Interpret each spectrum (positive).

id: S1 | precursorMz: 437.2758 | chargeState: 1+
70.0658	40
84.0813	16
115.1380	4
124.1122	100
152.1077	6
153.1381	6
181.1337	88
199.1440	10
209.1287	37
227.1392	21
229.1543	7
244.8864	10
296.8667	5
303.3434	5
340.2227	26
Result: Tentative formulas, best first: C22H37N4O5+, score 0.57. Top candidate: [M+H]+ of C22H36N4O5. If C22H37N4O5+: fragments: 227.1392 C11H19N2O3+, 209.1287 C11H17N2O2+, 199.1440 C10H19N2O2+, 181.1337 C10H17N2O+, 153.1381 C9H17N2+, 152.1077 C9H14NO+, 124.1122 C8H14N+, 84.0813 C5H10N+, 70.0658 C4H8N+. It comes off at 97 s.

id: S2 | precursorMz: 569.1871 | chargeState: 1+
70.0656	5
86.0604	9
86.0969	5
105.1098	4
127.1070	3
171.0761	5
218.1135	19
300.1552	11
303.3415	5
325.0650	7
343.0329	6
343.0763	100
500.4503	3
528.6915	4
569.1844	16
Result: Low-mass fragments fit 86.0969 C5H12N+, 86.0604 C4H8NO+, 70.0656 C4H8N+. It comes off at 105 s.

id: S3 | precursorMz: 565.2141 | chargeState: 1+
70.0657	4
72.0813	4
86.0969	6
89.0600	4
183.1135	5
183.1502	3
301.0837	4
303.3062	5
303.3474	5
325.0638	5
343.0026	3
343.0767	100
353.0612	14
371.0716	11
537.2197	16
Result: Neutral losses: CO to 537.2197. Low-mass fragments fit 86.0969 C5H12N+. It comes off at 105 s.

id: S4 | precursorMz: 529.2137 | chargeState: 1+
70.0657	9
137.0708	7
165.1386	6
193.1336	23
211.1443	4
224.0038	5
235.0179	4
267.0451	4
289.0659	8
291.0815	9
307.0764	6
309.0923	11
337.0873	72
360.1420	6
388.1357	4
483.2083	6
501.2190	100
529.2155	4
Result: Low-mass fragments fit 165.1386 C10H17N2+, 137.0708 C7H9N2O+, 70.0657 C4H8N+. It comes off at 97 s.

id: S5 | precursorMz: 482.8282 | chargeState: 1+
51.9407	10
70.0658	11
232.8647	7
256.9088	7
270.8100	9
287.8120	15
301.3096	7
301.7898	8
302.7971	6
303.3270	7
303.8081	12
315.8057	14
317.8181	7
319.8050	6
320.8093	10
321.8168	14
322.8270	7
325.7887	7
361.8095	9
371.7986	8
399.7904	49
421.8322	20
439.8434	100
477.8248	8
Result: Likely inorganic or metal-containing ion. Estimated probability 0.80. It comes off at 102 s.

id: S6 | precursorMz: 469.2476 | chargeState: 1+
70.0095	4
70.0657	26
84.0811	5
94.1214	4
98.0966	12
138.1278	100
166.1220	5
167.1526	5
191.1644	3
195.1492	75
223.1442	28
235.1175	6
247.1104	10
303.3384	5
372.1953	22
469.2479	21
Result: Low-mass fragments fit 138.1278 C9H16N+, 98.0966 C6H12N+, 84.0811 C5H10N+, 70.0657 C4H8N+. Tentative formulas, best first: C22H37N4O5S+, score 0.16. It comes off at 102 s.

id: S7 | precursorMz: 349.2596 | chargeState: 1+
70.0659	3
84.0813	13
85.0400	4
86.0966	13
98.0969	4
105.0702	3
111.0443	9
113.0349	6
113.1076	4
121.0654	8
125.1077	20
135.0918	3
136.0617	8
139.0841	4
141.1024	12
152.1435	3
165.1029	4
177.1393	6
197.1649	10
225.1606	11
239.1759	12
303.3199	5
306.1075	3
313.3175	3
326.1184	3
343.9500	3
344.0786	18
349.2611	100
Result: Low-mass fragments fit 165.1029 C9H13N2O+, 152.1435 C10H18N+, 141.1024 C7H13N2O+, 136.0617 C5H6N5+, 135.0918 C8H11N2+, 125.1077 C7H13N2+, 121.0654 C8H9O+, 113.1076 C6H13N2+, 113.0349 C4H5N2O2+, 111.0443 C6H7O2+, 105.0702 C8H9+, 98.0969 C6H12N+, 86.0966 C5H12N+, 85.0400 C3H5N2O+, 84.0813 C5H10N+. It comes off at 106 s.

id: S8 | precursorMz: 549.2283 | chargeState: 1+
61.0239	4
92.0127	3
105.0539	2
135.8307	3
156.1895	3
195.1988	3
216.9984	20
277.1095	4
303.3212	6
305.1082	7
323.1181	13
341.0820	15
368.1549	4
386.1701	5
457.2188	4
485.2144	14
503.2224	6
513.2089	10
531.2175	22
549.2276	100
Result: Neutral losses: 2 H2O to 513.2089, CH2O2 + H2O to 485.2144. It comes off at 106 s.

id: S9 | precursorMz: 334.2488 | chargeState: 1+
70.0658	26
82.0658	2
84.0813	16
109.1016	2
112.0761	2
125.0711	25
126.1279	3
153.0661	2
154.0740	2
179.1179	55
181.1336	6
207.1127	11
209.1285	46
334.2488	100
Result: Tentative formulas, best first: C19H32N3O2+, score 0.69. Top candidate: [M+H]+ of C19H31N3O2. If C19H32N3O2+: fragments: 209.1285 C11H17N2O2+, 207.1127 C11H15N2O2+, 181.1336 C10H17N2O+, 179.1179 C10H15N2O+, 126.1279 C8H16N+, 125.0711 C6H9N2O+, 84.0813 C5H10N+, 70.0658 C4H8N+. It comes off at 112 s.

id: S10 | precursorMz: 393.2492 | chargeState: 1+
57.0342	3
57.0706	3
61.0291	5 (C2H5O2+)
70.0658	13 (C4H8N+)
87.0809	3
109.1016	5 (C8H13+)
110.0717	23 (C5H8N3+)
162.1027	6 (C9H12N3+)
166.0609	7 (C7H8N3O2+)
189.1382	3
191.1541	4 (C12H19N2+)
207.1245	5 (C10H15N4O+ (C10H18O3 lost))
217.0719	4
217.1081	3
218.1651	5 (C13H20N3+ (C7H13NO4 lost))
229.1340	8 (C14H17N2O+ (C6H16N2O3 lost))
235.1190	100 (C11H15N4O2+ (C9H18O2 lost))
315.2183	4 (C18H27N4O+ (C2H6O3 lost))
343.2130	76 (C19H27N4O2+ (CH6O2 lost))
361.2231	18
393.2511	47 (C20H33N4O4+ precursor)
Result: Best ion formula, uncertain: C20H33N4O4+. Estimated probability 0.55. It comes off at 95 s.

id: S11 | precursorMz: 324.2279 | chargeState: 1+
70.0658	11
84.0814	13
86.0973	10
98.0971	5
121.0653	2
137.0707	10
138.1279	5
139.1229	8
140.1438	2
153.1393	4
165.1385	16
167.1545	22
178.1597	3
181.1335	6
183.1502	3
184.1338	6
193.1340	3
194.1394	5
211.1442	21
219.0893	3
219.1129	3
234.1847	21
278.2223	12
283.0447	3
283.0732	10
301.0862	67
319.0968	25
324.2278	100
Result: Neutral losses: CH2O2 to 278.2223. Low-mass fragments fit 167.1545 C10H19N2+, 153.1393 C9H17N2+, 139.1229 C8H15N2+, 138.1279 C9H16N+, 98.0971 C6H12N+, 84.0814 C5H10N+, 70.0658 C4H8N+. It comes off at 97 s.

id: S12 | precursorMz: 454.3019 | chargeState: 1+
70.0658	98 (C4H8N+)
86.0605	21 (C4H8NO+)
86.0970	19 (C5H12N+)
126.0913	9 (C7H12NO+)
127.0873	8 (C6H11N2O+)
131.0814	12 (C5H11N2O2+)
155.0815	17 (C7H11N2O2+)
155.1183	16 (C8H15N2O+)
169.1337	11 (C9H17N2O+)
171.0760	10 (C7H11N2O3+)
183.1126	17 (C9H15N2O2+)
183.1491	52 (C10H19N2O+)
195.1494	20 (C11H19N2O+)
199.1440	39 (C10H19N2O2+)
209.1656	10 (C12H21N2O+)
211.1438	22 (C11H19N2O2+)
211.1793	9
218.0071	10
218.0286	29
223.1438	10 (C12H19N2O2+)
227.1389	100 (C11H19N2O3+)
228.1709	11 (C11H22N3O2+)
303.3269	8
324.1901	14
397.9993	9
409.2776	11
426.2722	9 (C20H36N5O5+ (C2H4 lost))
436.3344	22
Result: Best ion formula, uncertain: C22H40N5O5+. Estimated probability 0.59. It comes off at 96 s.

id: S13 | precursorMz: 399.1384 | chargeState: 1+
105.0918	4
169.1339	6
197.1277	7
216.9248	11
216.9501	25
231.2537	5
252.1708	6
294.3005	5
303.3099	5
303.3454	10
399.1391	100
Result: Best ion formula, uncertain: C16H20N6NaO5+. Another ion of the same compound would help confirm this. It comes off at 96 s.

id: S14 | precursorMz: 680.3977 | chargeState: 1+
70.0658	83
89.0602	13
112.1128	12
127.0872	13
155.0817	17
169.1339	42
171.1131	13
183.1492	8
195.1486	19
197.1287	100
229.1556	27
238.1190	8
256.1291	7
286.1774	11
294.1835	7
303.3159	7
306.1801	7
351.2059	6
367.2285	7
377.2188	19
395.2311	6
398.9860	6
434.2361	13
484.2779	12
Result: Low-mass fragments fit 171.1131 C8H15N2O2+, 169.1339 C9H17N2O+, 155.0817 C7H11N2O2+, 127.0872 C6H11N2O+, 112.1128 C7H14N+, 89.0602 C4H9O2+, 70.0658 C4H8N+. It comes off at 112 s.

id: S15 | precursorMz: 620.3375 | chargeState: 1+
68.9246	4
68.9292	1
72.0813	1 (C4H10N+)
74.0970	6 (C4H12N+)
91.1179	1
106.0535	1
155.0794	1 (C5H12N2NaO2+)
155.0922	1
169.8101	1
203.9443	1
278.1471	2 (C9H20N5O5+)
280.1625	1 (C9H22N5O5+)
303.3344	2
309.8473	1
323.1679	2 (C10H23N6O6+)
324.1542	1
335.1693	6
337.1850	2 (C14H26N4NaO4+)
344.0751	1 (C15H15NNaO7+)
347.1735	1
363.1646	2 (C15H24N4NaO5+)
381.1774	1 (C17H25N4O6+)
448.2538	13
450.2327	8
493.2733	10
493.3493	1
614.2671	1
620.3377	100 (C27H47N7NaO8+ precursor)
Result: Best ion formula, uncertain: C27H47N7NaO8+. Estimated probability 0.57. It comes off at 99 s.

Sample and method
Organism or sample type: Staphylococcus
Acquired on: Q Exactive HF
Preparation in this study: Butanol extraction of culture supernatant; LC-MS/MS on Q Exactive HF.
Study design: Butanol-extracted peptides from bacterial culture supernatants of Staphylococcus were analysed by non-targeted LC-MS/MS. The design includes heterologous expression of an antimicrobial peptide gene cluster and knockouts of individual cluster genes, plus cultures in different media.
Medium: BHI
Dataset: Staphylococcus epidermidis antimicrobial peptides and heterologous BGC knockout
Keywords: Antimicrobial Peptides, Non-targeted Metabolomics
